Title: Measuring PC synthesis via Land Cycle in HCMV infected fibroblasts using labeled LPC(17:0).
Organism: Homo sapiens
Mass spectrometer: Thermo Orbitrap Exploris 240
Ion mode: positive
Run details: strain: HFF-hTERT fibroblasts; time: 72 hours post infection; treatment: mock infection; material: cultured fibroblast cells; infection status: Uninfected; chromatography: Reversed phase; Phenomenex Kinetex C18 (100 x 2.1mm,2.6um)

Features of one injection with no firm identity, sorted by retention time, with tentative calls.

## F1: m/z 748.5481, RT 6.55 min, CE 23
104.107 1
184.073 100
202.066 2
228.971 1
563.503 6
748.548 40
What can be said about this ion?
Tentatively the lipid PC 32:1;O (C40H78NO9P, [M+H]+). Confidence 0.59.
Annotated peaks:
  184.073 = C5H15NO4P+
  563.503 = C36H67O4+
  748.548 = precursor

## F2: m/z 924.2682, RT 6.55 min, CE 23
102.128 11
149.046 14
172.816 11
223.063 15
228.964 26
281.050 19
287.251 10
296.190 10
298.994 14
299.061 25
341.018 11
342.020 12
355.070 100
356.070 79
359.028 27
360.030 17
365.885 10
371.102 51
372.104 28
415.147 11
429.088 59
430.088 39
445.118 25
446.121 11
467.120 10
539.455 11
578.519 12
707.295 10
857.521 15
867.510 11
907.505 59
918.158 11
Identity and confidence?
No formula scored well. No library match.

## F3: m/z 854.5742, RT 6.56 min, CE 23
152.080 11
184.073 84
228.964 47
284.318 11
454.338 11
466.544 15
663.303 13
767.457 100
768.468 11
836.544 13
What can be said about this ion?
Ion formula probably C43H85NO13P+. A better scan would help confirm this.
